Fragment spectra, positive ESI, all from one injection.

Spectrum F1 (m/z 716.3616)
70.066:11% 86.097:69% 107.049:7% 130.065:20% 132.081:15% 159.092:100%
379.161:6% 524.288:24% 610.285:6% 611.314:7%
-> Fragments: 159.092 C10H11N2+, 132.081 C9H10N+, 130.065 C9H8N+, 86.097 C5H12N+. Ion formula probably C34H50N7O10+. Estimated probability 0.51. RT = 721 s

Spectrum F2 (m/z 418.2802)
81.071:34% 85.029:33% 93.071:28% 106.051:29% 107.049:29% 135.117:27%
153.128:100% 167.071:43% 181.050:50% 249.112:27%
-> Fragments: 181.050 C9H9O4+, 167.071 C9H11O3+, 153.128 C10H17O+, 81.071 C6H9+. Ion formula probably C21H40NO7+. Estimated probability 0.79. RT = 722 s

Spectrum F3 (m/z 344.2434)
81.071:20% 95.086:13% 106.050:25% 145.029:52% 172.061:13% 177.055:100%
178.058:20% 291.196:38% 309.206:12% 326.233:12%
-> Neutral losses: H2O to 326.233. Assigned ions: 177.055 C10H9O3+, 145.029 C9H5O2+, 95.086 C7H11+, 81.071 C6H9+. Ion formula probably C18H34NO5+. Estimated probability 0.77. RT = 724 s

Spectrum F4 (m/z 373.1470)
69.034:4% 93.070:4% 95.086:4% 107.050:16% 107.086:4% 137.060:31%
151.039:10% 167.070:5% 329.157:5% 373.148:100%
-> Ion formula probably C15H26NaO9+. Another ion of the same compound would help confirm this. Estimated probability 0.56. RT = 727 s

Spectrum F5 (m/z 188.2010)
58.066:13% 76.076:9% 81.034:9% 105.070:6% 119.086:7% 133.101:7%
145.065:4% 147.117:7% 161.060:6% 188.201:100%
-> Ion formula probably C11H26NO+. The call may need more than this one scan. RT = 727 s

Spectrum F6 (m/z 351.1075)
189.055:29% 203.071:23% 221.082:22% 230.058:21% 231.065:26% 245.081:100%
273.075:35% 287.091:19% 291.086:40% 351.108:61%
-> Neutral losses: C2H4O2 to 291.086, CH2O2 + H2O to 287.091, C6H10O5 to 189.055. C17H19O8+; most likely C17H18O8 as [M+H]+. No structure assigned. Estimated probability 0.81. RT = 730 s

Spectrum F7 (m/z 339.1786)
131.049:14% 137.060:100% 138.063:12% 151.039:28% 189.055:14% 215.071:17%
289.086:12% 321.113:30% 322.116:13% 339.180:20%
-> Fragments with one fitting formula: 151.039 C8H7O3+. Formula: undetermined. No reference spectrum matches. RT = 730 s

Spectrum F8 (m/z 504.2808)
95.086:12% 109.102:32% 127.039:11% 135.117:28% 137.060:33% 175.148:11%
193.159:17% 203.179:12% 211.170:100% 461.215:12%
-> Fragment formulas: 211.170 C13H23O2+, 137.060 C8H9O2+. C24H42NO10+; most likely C24H38O10 as [M+NH4]+. No structure assigned. Likely class: Fatty Acyls. Estimated probability 0.88. RT = 731 s

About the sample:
Organism: Cyrtopodium glutiniferum
MS platform: Q Exactive Plus
Preparation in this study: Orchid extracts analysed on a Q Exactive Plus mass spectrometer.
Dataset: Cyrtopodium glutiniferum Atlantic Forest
